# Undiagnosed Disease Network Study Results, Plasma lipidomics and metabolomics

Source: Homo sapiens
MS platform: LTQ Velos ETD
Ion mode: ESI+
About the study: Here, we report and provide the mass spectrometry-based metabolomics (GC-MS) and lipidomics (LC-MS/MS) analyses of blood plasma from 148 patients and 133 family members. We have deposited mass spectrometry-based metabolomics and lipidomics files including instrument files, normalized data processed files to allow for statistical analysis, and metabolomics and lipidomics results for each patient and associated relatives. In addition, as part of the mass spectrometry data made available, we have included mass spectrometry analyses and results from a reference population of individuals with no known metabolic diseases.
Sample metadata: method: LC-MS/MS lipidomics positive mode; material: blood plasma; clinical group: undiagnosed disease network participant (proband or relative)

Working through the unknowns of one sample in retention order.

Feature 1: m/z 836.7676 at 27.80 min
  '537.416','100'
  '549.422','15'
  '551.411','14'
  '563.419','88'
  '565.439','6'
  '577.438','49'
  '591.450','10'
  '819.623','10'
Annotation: Tentative composition C52H102NO6+. This scan alone may not settle the call. Much of the strong signal is not assigned to this ion.

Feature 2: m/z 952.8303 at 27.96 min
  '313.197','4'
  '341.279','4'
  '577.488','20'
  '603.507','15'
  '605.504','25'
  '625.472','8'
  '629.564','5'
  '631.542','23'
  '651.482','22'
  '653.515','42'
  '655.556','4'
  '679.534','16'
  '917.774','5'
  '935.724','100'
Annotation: Ion formula C61H110NO6+; adduct and structure open. Much of the strong signal is not assigned to this ion.

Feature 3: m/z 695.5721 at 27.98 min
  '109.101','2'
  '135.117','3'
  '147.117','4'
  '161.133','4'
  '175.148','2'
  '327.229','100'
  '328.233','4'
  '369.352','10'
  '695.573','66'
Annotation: Probably CE 20:4, C47H76O2, as [M+Na]+. Confidence 0.80.
Peak assignments: 695.573 C47H76NaO2+ precursor; 369.352 C27H45+; 327.229 C20H32NaO2+; 161.133 C12H17+

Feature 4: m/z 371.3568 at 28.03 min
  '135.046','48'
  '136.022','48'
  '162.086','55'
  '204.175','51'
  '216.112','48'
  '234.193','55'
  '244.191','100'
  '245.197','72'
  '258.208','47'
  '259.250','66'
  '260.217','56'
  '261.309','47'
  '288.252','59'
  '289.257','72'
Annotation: Tentative composition C27H45+. The selected precursor is its M+2 isotope peak.

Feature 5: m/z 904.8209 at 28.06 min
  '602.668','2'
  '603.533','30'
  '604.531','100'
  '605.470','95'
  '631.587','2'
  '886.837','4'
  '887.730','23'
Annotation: Tentative composition C57H108NO6+. Likely class: Glycerolipids. The selected precursor is its M+2 isotope peak. Confidence 0.89.

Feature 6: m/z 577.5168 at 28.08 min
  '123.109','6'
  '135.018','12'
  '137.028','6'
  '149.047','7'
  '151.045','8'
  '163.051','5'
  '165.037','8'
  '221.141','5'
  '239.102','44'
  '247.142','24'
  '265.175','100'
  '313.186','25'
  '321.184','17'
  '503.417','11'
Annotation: Ion formula C37H69O4+; adduct and structure open. This scan alone may not settle the call. Much of the strong signal is not assigned to this ion.

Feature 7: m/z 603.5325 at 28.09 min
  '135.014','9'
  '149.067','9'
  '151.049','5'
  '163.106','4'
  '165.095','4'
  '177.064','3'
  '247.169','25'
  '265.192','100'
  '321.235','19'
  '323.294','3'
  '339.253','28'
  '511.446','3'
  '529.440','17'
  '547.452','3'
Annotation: Tentative composition C39H71O4+. This scan alone may not settle the call. Much of the strong signal is not assigned to this ion.

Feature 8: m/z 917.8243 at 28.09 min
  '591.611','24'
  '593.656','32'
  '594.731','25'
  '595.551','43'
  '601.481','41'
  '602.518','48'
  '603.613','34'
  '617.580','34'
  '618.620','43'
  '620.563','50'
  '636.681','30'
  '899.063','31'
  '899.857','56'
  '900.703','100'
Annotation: Tentative composition C57H109N2O6+. This ion alone may not settle the call.

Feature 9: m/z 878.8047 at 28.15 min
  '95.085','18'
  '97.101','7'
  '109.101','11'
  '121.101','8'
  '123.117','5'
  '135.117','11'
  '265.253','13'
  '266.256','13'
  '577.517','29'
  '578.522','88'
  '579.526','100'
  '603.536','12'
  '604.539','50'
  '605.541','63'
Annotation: Tentative composition C55H106NO6+. The selected precursor is its M+2 isotope peak.

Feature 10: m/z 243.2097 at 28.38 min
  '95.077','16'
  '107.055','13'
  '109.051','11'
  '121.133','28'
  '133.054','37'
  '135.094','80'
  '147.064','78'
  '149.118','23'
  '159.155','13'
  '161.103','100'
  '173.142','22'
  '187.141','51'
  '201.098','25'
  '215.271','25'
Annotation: Ion formula C18H27+; adduct and structure open. This scan alone may not settle the call. Much of the strong signal is not assigned to this ion.

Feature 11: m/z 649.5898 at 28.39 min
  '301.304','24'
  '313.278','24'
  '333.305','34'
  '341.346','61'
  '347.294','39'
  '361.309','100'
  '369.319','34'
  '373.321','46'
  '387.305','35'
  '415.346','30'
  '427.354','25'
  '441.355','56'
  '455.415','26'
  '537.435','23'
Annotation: Tentative composition C45H77O2+. This scan alone may not settle the call. Much of the strong signal is not assigned to this ion.

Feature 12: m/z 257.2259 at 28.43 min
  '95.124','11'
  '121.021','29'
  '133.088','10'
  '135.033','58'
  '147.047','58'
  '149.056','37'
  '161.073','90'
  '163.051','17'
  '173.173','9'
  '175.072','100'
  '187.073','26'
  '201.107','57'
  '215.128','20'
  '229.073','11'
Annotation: Ion formula C19H29+; adduct and structure open. This scan alone may not settle the call. Much of the strong signal is not assigned to this ion.

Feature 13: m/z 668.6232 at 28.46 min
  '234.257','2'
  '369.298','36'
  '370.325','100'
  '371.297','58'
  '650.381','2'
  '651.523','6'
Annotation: Tentative composition C45H80NO2+. The selected precursor is its M+2 isotope peak.

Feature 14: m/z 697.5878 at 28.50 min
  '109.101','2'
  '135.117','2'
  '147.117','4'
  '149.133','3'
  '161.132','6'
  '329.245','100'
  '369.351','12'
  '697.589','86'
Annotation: C47H78NaO2+; most likely C47H78O2 as [M+Na]+. No structure assigned. Likely class: Steroids and steroid derivatives. Confidence 0.95.
Peak assignments: 697.589 C47H78NaO2+ precursor; 369.351 C27H45+; 329.245 C20H34NaO2+; 161.132 C12H17+; 147.117 C11H15+

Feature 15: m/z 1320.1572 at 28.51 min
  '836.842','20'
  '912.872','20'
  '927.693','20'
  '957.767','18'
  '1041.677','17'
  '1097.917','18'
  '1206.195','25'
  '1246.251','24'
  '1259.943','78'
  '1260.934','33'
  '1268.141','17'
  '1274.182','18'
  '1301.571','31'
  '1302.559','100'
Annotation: Tentative composition C90H152NaO4+. This ion alone may not settle the call.
